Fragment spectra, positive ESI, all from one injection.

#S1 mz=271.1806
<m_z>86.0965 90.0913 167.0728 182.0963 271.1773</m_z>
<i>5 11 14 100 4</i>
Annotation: Likely Doxylamine, CN(C)CCOC(C)(c1ccccc1)c1ccccn1 (C17H22N2O, [M+H]+). Eluted at 213 s.
Peaks:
86.0965 = C5H12N+
90.0913 = C4H12NO+
167.0728 = C12H9N+•
182.0963 = C13H12N+ (C4H11NO lost)
271.1773 = C17H23N2O+ precursor
Possible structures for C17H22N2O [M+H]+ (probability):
0.87 Doxylamine, CN(C)CCOC(C)(c1ccccc1)c1ccccn1
0.13 none of these

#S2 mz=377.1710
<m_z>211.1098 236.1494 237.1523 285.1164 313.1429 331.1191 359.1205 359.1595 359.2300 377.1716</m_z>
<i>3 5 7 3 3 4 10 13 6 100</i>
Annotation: Best ion formula, uncertain: C19H25N2O6+. Eluted at 213 s.

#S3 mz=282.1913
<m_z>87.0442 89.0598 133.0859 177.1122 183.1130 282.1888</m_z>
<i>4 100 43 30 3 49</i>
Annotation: Likely 18-Crown-6, C1COCCOCCOCCOCCOCCO1 (C12H24O6, [M+NH4]+). Class: Organooxygen compounds. Eluted at 215 s.
Peaks:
89.0598 = C4H9O2+
133.0859 = C6H13O3+
177.1122 = C8H17O4+
282.1888 = C12H28NO6+ precursor
Possible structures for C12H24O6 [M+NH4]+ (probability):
0.79 18-Crown-6, C1COCCOCCOCCOCCOCCO1
0.21 none of these

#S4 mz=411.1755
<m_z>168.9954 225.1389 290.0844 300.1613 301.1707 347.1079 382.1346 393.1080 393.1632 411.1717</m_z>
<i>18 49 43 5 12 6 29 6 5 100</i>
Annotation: Unknown. Eluted at 216 s.

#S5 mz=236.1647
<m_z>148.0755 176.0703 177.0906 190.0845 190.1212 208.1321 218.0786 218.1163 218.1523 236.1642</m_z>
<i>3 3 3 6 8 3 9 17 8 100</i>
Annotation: Best ion formula, uncertain: C14H22NO2+. Eluted at 216 s.

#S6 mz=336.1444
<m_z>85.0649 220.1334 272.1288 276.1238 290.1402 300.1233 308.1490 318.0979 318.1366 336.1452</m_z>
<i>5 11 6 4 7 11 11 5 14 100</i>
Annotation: Best ion formula, uncertain: C17H22NO6+. Eluted at 217 s.
Peaks:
85.0649 = C5H9O+
220.1334 = C13H18NO2+
272.1288 = C16H18NO3+ (CH2O2 + H2O lost)
276.1238 = C15H18NO4+ (C2H4O2 lost)
300.1233 = C17H18NO4+ (2 H2O lost)
308.1490 = C16H22NO5+ (CO lost)
336.1452 = C17H22NO6+ precursor

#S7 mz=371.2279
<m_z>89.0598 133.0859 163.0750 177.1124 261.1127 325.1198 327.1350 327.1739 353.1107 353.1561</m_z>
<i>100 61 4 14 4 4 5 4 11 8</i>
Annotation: Candidate ion formulas, none certain: C16H35O9+ (49% of fragment height). If right, neutral C16H34O9, [M+H]+. If C16H35O9+: fragments: 177.1124 C8H17O4+, 133.0859 C6H13O3+, 89.0598 C4H9O2+. Eluted at 218 s.

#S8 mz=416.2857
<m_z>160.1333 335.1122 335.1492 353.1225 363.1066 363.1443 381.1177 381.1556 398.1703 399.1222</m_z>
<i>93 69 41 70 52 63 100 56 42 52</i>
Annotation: Best ion formula, uncertain: C18H42NO9+. This scan alone may not settle the call. Much of the strong signal is not assigned to this ion. Eluted at 219 s.

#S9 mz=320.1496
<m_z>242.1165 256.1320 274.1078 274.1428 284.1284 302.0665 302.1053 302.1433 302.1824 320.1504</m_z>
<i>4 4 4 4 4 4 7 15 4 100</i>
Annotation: Best ion formula, uncertain: C17H22NO5+. Eluted at 219 s.

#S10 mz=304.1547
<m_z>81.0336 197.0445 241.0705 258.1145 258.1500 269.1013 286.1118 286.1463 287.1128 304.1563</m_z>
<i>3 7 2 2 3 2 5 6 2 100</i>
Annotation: Mass differences fit CH2O2 to 258.1500. Fragments with one fitting formula: 81.0336 C5H5O+. Eluted at 220 s.

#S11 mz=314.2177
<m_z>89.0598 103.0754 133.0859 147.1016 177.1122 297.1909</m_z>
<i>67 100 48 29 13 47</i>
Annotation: Likely hexaethylene glycol monomethyl ether, COCCOCCOCCOCCOCCOCCO (C13H28O7, [M+NH4]+). Class: Organooxygen compounds. Eluted at 221 s.
Peaks:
89.0598 = C4H9O2+
103.0754 = C5H11O2+
133.0859 = C6H13O3+
147.1016 = C7H15O3+
297.1909 = C13H29O7+ (NH3 lost)
Possible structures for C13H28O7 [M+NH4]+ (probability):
0.80 hexaethylene glycol monomethyl ether, COCCOCCOCCOCCOCCOCCO
0.20 none of these

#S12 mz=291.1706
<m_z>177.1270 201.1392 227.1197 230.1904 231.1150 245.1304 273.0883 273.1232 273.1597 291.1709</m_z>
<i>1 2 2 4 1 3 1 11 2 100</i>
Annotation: Best ion formula, uncertain: C16H23N2O3+. This ion alone may not settle the call. Eluted at 225 s.

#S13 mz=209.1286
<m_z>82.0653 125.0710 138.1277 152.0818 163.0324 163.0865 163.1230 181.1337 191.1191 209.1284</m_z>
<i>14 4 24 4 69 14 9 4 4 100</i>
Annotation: Best ion formula, uncertain: C11H17N2O2+. Eluted at 225 s.

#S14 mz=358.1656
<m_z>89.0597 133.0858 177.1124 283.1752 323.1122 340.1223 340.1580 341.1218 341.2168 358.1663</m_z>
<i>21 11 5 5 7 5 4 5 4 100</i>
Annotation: Fragments with one fitting formula: 133.0858 C6H13O3+, 89.0597 C4H9O2+. Commonly read as 133.0858 (polyethylene glycol unit), 89.0597 (polyethylene glycol unit), though other structures fit. Eluted at 226 s.

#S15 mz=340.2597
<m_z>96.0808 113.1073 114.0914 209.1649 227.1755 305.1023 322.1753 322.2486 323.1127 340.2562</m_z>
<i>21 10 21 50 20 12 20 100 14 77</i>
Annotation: Candidate ion formulas, none certain: C18H34N3O3+ (50% of fragment height). If right, neutral C18H33N3O3, [M+H]+. If C18H34N3O3+: fragments: 322.2486 C18H32N3O2+, 227.1755 C12H23N2O2+, 209.1649 C12H21N2O+, 114.0914 C6H12NO+, 113.1073 C6H13N2+, 96.0808 C6H10N+. Mass differences fit H2O to 322.2486. Eluted at 227 s.

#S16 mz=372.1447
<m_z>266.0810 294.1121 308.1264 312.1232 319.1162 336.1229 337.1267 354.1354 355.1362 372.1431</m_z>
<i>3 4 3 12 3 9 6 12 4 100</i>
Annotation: Likely formula C20H21NO6 ([M+H]+, ion C20H22NO6+). Eluted at 227 s.
Peaks:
266.0810 = C16H12NO3+
294.1121 = C18H16NO3+ (C2H6O3 lost)
308.1264 = C16H20O6+•
312.1232 = C18H18NO4+ (C2H4O2 lost)
336.1229 = C20H18NO4+ (2 H2O lost)
372.1431 = C20H22NO6+ precursor

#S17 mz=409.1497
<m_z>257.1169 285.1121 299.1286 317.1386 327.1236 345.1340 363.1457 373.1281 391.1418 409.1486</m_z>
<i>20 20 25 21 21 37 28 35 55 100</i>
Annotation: The ion is C20H25O9+. Eluted at 228 s.
Peaks:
257.1169 = C16H17O3+
285.1121 = C17H17O4+
299.1286 = C18H19O4+
317.1386 = C18H21O5+ (C2H4O4 lost)
327.1236 = C19H19O5+ (CH6O4 lost)
345.1340 = C19H21O6+ (CH2O2 + H2O lost)
373.1281 = C20H21O7+ (2 H2O lost)
409.1486 = C20H25O9+ precursor

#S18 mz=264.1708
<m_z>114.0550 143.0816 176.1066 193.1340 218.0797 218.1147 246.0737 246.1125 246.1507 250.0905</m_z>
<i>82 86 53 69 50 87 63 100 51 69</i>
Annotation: Fragments with one fitting formula: 143.0816 C6H11N2O2+, 114.0550 C5H8NO2+. Eluted at 228 s.

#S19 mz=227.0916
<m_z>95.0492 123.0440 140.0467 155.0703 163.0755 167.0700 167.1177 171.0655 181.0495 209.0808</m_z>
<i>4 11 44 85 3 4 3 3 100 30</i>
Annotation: [M+H]+ of C11H14O5; a weak lead is COc1cc(C(=O)CCO)cc(OC)c1O or something close to it. Eluted at 228 s.
Peaks:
123.0440 = C7H7O2+
140.0467 = C7H8O3+•
155.0703 = C8H11O3+ (C3H4O2 lost)
167.0700 = C9H11O3+ (C2H4O2 lost)
181.0495 = C9H9O4+ (C2H6O lost)
209.0808 = C11H13O4+ (H2O lost)
Possible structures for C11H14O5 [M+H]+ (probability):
0.40 COc1cc(C(=O)CCO)cc(OC)c1O
0.60 none of these

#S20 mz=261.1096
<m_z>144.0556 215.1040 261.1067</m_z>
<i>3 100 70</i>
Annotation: Candidate ion formulas, none certain: C10H22KO5+ (65% of fragment height). Mass differences fit CH2O2 to 215.1040. Eluted at 229 s.

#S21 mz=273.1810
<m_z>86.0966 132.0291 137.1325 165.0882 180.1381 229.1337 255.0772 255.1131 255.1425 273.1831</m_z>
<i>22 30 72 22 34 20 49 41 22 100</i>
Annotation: The ion is C13H25N2O4+. This scan alone may not settle the call. Eluted at 229 s.
Peaks:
86.0966 = C5H12N+
132.0291 = C4H6NO4+
137.1325 = C10H17+
180.1381 = C11H18NO+ (C2H7NO3 lost)
273.1831 = C13H25N2O4+ precursor

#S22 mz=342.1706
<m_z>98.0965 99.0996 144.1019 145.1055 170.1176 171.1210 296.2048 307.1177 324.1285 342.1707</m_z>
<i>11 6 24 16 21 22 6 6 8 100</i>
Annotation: Fragments with one fitting formula: 170.1176 C9H16NO2+, 144.1019 C7H14NO2+, 98.0965 C6H12N+. Eluted at 232 s.

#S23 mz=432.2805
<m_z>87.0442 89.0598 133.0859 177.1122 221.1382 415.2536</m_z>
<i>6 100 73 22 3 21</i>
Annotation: Likely Nonaethylene glycol, OCCOCCOCCOCCOCCOCCOCCOCCOCCO (C18H38O10, [M+NH4]+). Class: Organooxygen compounds. Eluted at 233 s.
Peaks:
87.0442 = C4H7O2+
89.0598 = C4H9O2+
133.0859 = C6H13O3+
177.1122 = C8H17O4+
415.2536 = C18H39O10+ (NH3 lost)
Possible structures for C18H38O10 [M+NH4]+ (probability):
0.88 Nonaethylene glycol, OCCOCCOCCOCCOCCOCCOCCOCCOCCO
0.12 none of these

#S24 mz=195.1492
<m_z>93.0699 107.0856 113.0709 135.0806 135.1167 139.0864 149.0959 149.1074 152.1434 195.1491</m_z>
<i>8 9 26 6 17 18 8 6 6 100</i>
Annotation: Best ion formula, uncertain: C11H19N2O+. Eluted at 233 s.
Peaks:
93.0699 = C7H9+
107.0856 = C8H11+ (C3H8N2O lost)
113.0709 = C5H9N2O+ (C6H10 lost)
135.0806 = C9H11O+ (C2H8N2 lost)
135.1167 = C10H15+ (CH4N2O lost)
139.0864 = C7H11N2O+ (C4H8 lost)
149.0959 = C10H13O+ (CH6N2 lost)
149.1074 = C9H13N2+ (C2H6O lost)
152.1434 = C10H18N+ (HNCO lost)
195.1491 = C11H19N2O+ precursor

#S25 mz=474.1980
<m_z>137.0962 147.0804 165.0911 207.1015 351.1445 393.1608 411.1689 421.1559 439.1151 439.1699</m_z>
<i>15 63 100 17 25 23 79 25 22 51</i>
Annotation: Best ion formula, uncertain: C21H32NO11+. Eluted at 234 s.
Peaks:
137.0962 = C9H13O+
147.0804 = C10H11O+
165.0911 = C10H13O2+
207.1015 = C12H15O3+
351.1445 = C18H23O7+

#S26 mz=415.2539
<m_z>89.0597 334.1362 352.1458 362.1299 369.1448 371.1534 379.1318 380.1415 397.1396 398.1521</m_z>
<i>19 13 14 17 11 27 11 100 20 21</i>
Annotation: The ion is C18H39O10+. This scan alone may not settle the call. Eluted at 234 s.

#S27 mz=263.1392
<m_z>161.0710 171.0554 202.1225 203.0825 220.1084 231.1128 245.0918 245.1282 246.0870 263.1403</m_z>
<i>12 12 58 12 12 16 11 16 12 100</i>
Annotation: Likely formula C14H18N2O3 ([M+H]+, ion C14H19N2O3+). Eluted at 235 s.
Peaks:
161.0710 = C9H9N2O+
202.1225 = C13H16NO+ (CH3NO2 lost)
231.1128 = C13H15N2O2+ (CH4O lost)
245.1282 = C14H17N2O2+ (H2O lost)
263.1403 = C14H19N2O3+ precursor

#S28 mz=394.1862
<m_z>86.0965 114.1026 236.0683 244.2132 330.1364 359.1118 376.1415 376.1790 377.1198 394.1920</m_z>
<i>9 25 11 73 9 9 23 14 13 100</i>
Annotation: Fragments with one fitting formula: 114.1026 C5H12N3+, 86.0965 C5H12N+. Eluted at 236 s.

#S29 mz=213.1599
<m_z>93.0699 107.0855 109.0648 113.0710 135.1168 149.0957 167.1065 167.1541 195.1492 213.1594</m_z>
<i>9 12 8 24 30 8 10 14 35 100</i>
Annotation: Likely formula C11H20N2O2 ([M+H]+, ion C11H21N2O2+). Eluted at 236 s.
Peaks:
93.0699 = C7H9+
107.0855 = C8H11+
109.0648 = C7H9O+
113.0710 = C5H9N2O+
135.1168 = C10H15+ (CH6N2O2 lost)
149.0957 = C10H13O+ (CH8N2O lost)
167.1065 = C10H15O2+ (CH6N2 lost)
167.1541 = C10H19N2+ (CH2O2 lost)
195.1492 = C11H19N2O+ (H2O lost)
213.1594 = C11H21N2O2+ precursor
Possible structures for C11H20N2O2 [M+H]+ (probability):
0.12 4-methyl-5-(6-oxoheptyl)imidazolidin-2-one, CC(=O)CCCCCC1NC(=O)NC1C
0.88 none of these

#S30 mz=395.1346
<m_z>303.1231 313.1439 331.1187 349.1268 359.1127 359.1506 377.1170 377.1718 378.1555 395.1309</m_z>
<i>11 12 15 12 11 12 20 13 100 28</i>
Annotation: Best ion formula, uncertain: C19H23O9+. This scan alone may not settle the call. Eluted at 237 s.

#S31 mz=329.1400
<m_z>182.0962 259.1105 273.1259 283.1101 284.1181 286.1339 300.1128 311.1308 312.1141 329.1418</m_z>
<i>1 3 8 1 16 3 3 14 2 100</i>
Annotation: Mass differences fit NH3 to 312.1141, HNCO to 286.1339, CH3NO to 284.1181. Eluted at 237 s.

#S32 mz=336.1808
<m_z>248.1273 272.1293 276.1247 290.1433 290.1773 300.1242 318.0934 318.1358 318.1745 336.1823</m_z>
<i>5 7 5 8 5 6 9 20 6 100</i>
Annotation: Likely formula C18H25NO5 ([M+H]+, ion C18H26NO5+). Eluted at 237 s.

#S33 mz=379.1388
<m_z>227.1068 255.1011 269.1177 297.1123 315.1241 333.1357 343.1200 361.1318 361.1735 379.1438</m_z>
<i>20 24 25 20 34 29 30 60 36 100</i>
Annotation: The ion is C19H23O8+. Eluted at 239 s.
Peaks:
227.1068 = C15H15O2+
255.1011 = C16H15O3+
269.1177 = C17H17O3+
297.1123 = C18H17O4+ (CH6O4 lost)

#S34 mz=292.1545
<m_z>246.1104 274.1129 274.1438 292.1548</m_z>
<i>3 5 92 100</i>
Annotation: Likely formula C16H21NO4 ([M+H]+, ion C16H22NO4+). This scan alone may not settle the call. Eluted at 239 s.
Peaks:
274.1438 = C16H20NO3+ (H2O lost)
292.1548 = C16H22NO4+ precursor

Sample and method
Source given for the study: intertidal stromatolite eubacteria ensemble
MS platform: Q Exactive
Run details: method: C18 reverse phase, positive ESI, Q Exactive; site: S1; material: pool water (dissolved organic matter); setting: stromatolite barrage pool
Project: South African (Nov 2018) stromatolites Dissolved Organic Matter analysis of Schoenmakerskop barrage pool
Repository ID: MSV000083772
